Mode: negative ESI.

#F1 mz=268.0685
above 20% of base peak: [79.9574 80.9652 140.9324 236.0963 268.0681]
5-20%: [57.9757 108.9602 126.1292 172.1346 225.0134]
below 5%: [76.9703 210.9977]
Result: Formula candidates: C9H18NO4S2-, score 0.81. If right, neutral C9H19NO4S2, [M-H]-. Assuming C9H18NO4S2-: fragments: 236.0963 C9H18NO4S-, 172.1346 C9H18NO2-, 140.9324 CHO4S2-, 126.1292 C8H16N-, 108.9602 CHO4S-, 80.9652 HO3S-, 76.9703 CHO2S-, 57.9757 CNS-. Energy setting: 27.5.

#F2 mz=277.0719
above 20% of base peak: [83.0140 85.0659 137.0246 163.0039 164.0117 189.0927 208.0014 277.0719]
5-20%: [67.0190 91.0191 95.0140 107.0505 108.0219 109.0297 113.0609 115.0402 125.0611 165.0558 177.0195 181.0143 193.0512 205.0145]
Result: Likely formula C14H14O6 ([M-H]-, ion C14H13O6-). Confidence 0.96. Energy setting: 27.5.
Peak assignments: 67.0190: C4H3O-; 83.0140: C4H3O2- (loss of C10H10O4); 95.0140: C5H3O2- (loss of C9H10O4); 107.0505: C7H7O- (loss of C7H6O5); 108.0219: C6H4O2-•; 109.0297: C6H5O2- (loss of C8H8O4); 113.0609: C6H9O2- (loss of C8H4O4); 115.0402: C5H7O3- (loss of C9H6O3); 125.0611: C7H9O2- (loss of C7H4O4); 137.0246: C7H5O3- (loss of C7H8O3); 165.0558: C9H9O3- (loss of C5H4O3); 177.0195: C9H5O4- (loss of C5H8O2); 181.0143: C8H5O5- (loss of C6H8O); 189.0927: C12H13O2- (loss of C2O4); 193.0512: C10H9O4- (loss of C4H4O2); 277.0719: precursor

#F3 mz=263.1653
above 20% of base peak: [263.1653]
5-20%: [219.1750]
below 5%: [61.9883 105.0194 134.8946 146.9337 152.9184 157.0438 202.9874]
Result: The ion is C16H23O3-. Energy setting: 27.5.

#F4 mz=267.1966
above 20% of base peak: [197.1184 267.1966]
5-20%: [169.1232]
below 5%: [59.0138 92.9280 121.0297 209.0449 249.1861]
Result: A weak lead: FA 16:2;O, C16H28O3, [M-H]-. Confidence 0.66. Energy setting: 27.5.
Peak assignments: 59.0138: C2H3O2-; 121.0297: C7H5O2- (loss of C9H22O); 169.1232: C10H17O2- (loss of C6H10O); 197.1184: C11H17O3- (loss of C5H10); 249.1861: C16H25O2- (loss of H2O); 267.1966: precursor

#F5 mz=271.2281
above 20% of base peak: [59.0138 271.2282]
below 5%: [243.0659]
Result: Tentative composition C16H31O3-. Confidence 0.89. Energy setting: 27.5.
Peak assignments: 59.0138: C2H3O2-; 271.2282: precursor

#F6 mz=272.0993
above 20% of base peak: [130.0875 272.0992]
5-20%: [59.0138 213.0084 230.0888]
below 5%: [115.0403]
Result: Fragments with one fitting formula: 59.0138 C2H3O2-. Formula candidates: C8H18NO9-, score 0.28. Energy setting: 27.5.

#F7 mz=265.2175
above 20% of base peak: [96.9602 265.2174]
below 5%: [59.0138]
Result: Tentative composition C17H29O2-. Energy setting: 27.5.

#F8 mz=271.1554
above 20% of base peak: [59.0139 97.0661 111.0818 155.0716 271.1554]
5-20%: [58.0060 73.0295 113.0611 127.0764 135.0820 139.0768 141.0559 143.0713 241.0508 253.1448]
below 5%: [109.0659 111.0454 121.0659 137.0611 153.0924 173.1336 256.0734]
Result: A weak lead: FA 14:2;O3, C14H24O5, [M-H]-. Confidence 0.53. Energy setting: 27.5.
Peak assignments: 59.0139: C2H3O2-; 73.0295: C3H5O2- (loss of C11H18O3); 97.0661: C6H9O- (loss of C8H14O4); 109.0659: C7H9O- (loss of C7H14O4); 111.0454: C6H7O2- (loss of C8H16O3); 111.0818: C7H11O- (loss of C7H12O4); 113.0611: C6H9O2- (loss of C8H14O3); 121.0659: C8H9O- (loss of C6H14O4); 127.0764: C7H11O2- (loss of C7H12O3); 135.0820: C9H11O- (loss of C5H12O4); 137.0611: C8H9O2- (loss of C6H14O3); 139.0768: C8H11O2- (loss of C6H12O3); 141.0559: C7H9O3- (loss of C7H14O2); 143.0713: C7H11O3- (loss of C7H12O2); 153.0924: C9H13O2- (loss of C5H10O3); 155.0716: C8H11O3- (loss of C6H12O2); 173.1336: C13H17- (loss of CH6O5); 253.1448: C14H21O4- (loss of H2O); 271.1554: precursor

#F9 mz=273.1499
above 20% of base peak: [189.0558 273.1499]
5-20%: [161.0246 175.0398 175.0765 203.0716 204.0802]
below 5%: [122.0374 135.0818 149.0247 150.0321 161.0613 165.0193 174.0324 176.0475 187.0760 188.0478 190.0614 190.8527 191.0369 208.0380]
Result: [M-H]- of C17H22O3; a weak lead is CC(C)=CCCC(C)=CCc1c(O)ccc(C=O)c1O or something close to it. Class: Prenol lipids. Confidence 0.51. Energy setting: 27.5.
Peak assignments: 135.0818: C9H11O- (loss of C8H10O2); 149.0247: C8H5O3- (loss of C9H16); 161.0246: C9H5O3- (loss of C8H16); 161.0613: C10H9O2- (loss of C7H12O); 174.0324: C10H6O3-•; 175.0398: C10H7O3- (loss of C7H14); 175.0765: C11H11O2- (loss of C6H10O); 187.0760: C12H11O2- (loss of C5H10O); 189.0558: C11H9O3- (loss of C6H12); 203.0716: C12H11O3- (loss of C5H10); 204.0802: C12H12O3-•; 273.1499: precursor
Possible structures for C17H22O3 [M-H]- (probability): CC(C)=CCCC(C)=CCc1c(O)ccc(C=O)c1O 0.21; 4-(3,7-dimethylocta-2,6-dienyl)-3,5-dihydroxybenzaldehyde, CC(C)=CCCC(C)=CCc1c(O)cc(C=O)cc1O 0.08; 5-(3,7-dimethylocta-2,6-dienyl)-2,4-dihydroxybenzaldehyde, CC(C)=CCCC(C)=CCc1cc(C=O)c(O)cc1O 0.08; other 0.63

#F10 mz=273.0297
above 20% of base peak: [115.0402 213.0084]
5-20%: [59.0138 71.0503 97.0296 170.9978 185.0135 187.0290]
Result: Losses from the precursor: C2H4O2 to 213.0084. Formula candidates: C8H9N4O5S-, score 0.85. If right, neutral C8H10N4O5S, [M-H]-. Assuming C8H9N4O5S-: fragment formulas: 213.0084 C6H5N4O3S-, 187.0290 C5H7N4O2S-, 185.0135 C5H5N4O2S-, 170.9978 C4H3N4O2S-, 115.0402 C5H7O3-, 97.0296 C5H5O2-, 71.0503 C4H7O-, 59.0138 C2H3O2-. Energy setting: 27.5.

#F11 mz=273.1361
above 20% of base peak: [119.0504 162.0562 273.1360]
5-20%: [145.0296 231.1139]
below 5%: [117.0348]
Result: Likely formula C14H18N4O2 ([M-H]-, ion C14H17N4O2-). Confidence 0.79. Energy setting: 27.5.
Peak assignments: 119.0504: C8H7O- (loss of C6H10N4O); 145.0296: C9H5O2- (loss of C5H12N4); 162.0562: C9H8NO2- (loss of C5H9N3); 231.1139: C13H15N2O2- (loss of CH2N2); 273.1360: precursor

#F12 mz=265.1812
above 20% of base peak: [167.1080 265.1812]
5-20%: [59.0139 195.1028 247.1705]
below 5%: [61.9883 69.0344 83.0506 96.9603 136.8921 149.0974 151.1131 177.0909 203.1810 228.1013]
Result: Likely the lipid FA 16:3;O (C16H26O3, [M-H]-). Confidence 0.71. Energy setting: 27.5.
Peak assignments: 59.0139: C2H3O2-; 69.0344: C4H5O- (loss of C12H20O2); 149.0974: C10H13O- (loss of C6H12O2); 151.1131: C10H15O- (loss of C6H10O2); 167.1080: C10H15O2- (loss of C6H10O); 195.1028: C11H15O3- (loss of C5H10); 203.1810: C15H23- (loss of CH2O3); 247.1705: C16H23O2- (loss of H2O); 265.1812: precursor

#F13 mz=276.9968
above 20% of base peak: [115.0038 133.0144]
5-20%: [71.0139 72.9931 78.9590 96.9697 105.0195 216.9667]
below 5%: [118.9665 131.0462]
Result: Formula candidates: C5H10O11P-, score 0.77. If right, neutral C5H11O11P, [M-H]-. Assuming C5H10O11P-: fragment formulas: 133.0144 C4H5O5-, 115.0038 C4H3O4-, 105.0195 C3H5O4-, 96.9697 H2O4P-, 78.9590 O3P-, 72.9931 C2HO3-, 71.0139 C3H3O2-. Energy setting: 27.5.

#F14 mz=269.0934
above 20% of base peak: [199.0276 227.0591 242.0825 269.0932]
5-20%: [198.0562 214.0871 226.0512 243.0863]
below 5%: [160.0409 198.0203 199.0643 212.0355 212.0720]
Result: Likely formula C15H14N2O3 ([M-H]-, ion C15H13N2O3-). Confidence 0.82. Energy setting: 27.5.
Peak assignments: 198.0562: C12H8NO2- (loss of C3H5NO); 214.0871: C13H12NO2- (loss of C2HNO); 226.0512: C13H8NO3- (loss of C2H5N); 227.0591: C13H9NO3-•; 242.0825: C14H12NO3- (loss of HCN); 269.0932: precursor

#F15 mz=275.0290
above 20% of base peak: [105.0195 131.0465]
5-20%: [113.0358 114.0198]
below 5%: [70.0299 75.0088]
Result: Fragments with one fitting formula: 114.0198 C4H4NO3-, 113.0358 C4H5N2O2-, 105.0195 C3H5O4-. Energy setting: 27.5.

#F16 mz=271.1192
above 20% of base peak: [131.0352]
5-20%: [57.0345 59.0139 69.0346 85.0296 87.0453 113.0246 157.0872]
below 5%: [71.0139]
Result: Formula candidates: C13H19O6-, score 0.78. If right, neutral C13H20O6, [M-H]-. Assuming C13H19O6-: peaks explained: 157.0872 C8H13O3-, 131.0352 C5H7O4-, 113.0246 C5H5O3-, 87.0453 C4H7O2-, 85.0296 C4H5O2-, 69.0346 C4H5O-, 59.0139 C2H3O2-, 57.0345 C3H5O-. Energy setting: 27.5.

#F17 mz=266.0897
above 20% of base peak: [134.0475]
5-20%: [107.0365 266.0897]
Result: [M-H]- of C10H13N5O4, probably Adenosine, Nc1ncnc2c1ncn2C1OC(CO)C(O)C1O. Confidence 0.78. Energy setting: 27.5.
Peak assignments: 107.0365: C4H3N4- (loss of C6H9NO4); 134.0475: C5H4N5- deprotonated adenine; 266.0897: precursor
Possible structures for C10H13N5O4 [M-H]- (probability): Adenosine, Nc1ncnc2c1ncn2C1OC(CO)C(O)C1O 0.78; other 0.22

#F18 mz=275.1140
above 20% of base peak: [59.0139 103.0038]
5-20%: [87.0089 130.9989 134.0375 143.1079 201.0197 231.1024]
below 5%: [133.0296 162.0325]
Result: Tentative composition C12H19O7-. Confidence 0.87. Energy setting: 27.5.
Peak assignments: 59.0139: C2H3O2-; 87.0089: C3H3O3- (loss of C9H16O4); 103.0038: C3H3O4- (loss of C9H16O3); 130.9989: C4H3O5- (loss of C8H16O2); 133.0296: C8H5O2- (loss of C4H14O5); 134.0375: C8H6O2-•; 143.1079: C8H15O2- (loss of C4H4O5)

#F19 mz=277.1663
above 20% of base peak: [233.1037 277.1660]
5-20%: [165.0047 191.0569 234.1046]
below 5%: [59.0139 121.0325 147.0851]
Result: Formula candidates: C13H25O6-, score 0.82; C14H21N4O2-, score 0.10; C14H29OS2-, score 0.09. If right, neutral C13H26O6, [M-H]-. Assuming C13H25O6-: peaks explained: 233.1037 C10H17O6-, 191.0569 C7H11O6-. Energy setting: 27.5.

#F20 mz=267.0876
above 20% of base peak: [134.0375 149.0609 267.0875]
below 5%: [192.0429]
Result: Tentatively COc1cc(C=CC(=O)O)ccc1OCC(O)CO (C13H16O6, [M-H]-). Class: Cinnamic acids and derivatives. Confidence 0.68. Energy setting: 27.5.
Peak assignments: 134.0375: C8H6O2-•; 149.0609: C9H9O2- (loss of C4H6O4); 267.0875: precursor
Possible structures for C13H16O6 [M-H]- (probability): COc1cc(C=CC(=O)O)ccc1OCC(O)CO 0.68; 1-feruloyl-glycerol, COc1cc(C=CC(=O)OCC(O)CO)ccc1O 0.03; other 0.29

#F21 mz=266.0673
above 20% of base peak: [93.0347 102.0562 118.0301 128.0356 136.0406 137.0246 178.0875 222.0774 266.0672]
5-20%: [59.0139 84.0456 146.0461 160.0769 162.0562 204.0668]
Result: Tentatively 2-[(2-hydroxybenzoyl)amino]pentanedioic acid, O=C(O)CCC(NC(=O)c1ccccc1O)C(=O)O (C12H13NO6, [M-H]-). Class: Carboxylic acids and derivatives. Confidence 0.67. Energy setting: 27.5.
Peak assignments: 59.0139: C2H3O2-; 84.0456: C4H6NO- (loss of C8H6O5); 93.0347: C6H5O- (loss of C6H7NO5); 102.0562: C4H8NO2- (loss of C8H4O4); 118.0301: C7H4NO- (loss of C5H8O5); 128.0356: C5H6NO3- (loss of C7H6O3); 136.0406: C7H6NO2- (loss of C5H6O4); 137.0246: C7H5O3- (loss of C5H7NO3); 146.0461: C5H8NO4- (loss of C7H4O2); 160.0769: C10H10NO- (loss of C2H2O5); 162.0562: C9H8NO2- (loss of C3H4O4); 178.0875: C10H12NO2- (loss of C2O4); 204.0668: C11H10NO3- (loss of CH2O3); 222.0774: C11H12NO4- (loss of CO2); 266.0672: precursor
Possible structures for C12H13NO6 [M-H]- (probability): 2-[(2-hydroxybenzoyl)amino]pentanedioic acid, O=C(O)CCC(NC(=O)c1ccccc1O)C(=O)O 0.67; other 0.33

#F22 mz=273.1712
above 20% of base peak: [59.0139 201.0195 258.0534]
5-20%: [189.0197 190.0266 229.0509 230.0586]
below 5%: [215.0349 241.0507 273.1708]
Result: Tentative composition C14H25O5-. Confidence 0.87. Energy setting: 27.5.
Peak assignments: 59.0139: C2H3O2-; 273.1708: precursor

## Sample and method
Organism listed for the study: Clematis chinensis
Instrument: Q Exactive
Study: Reference metabolome of Clematis chinensis, several tissues, redundant spectra removed
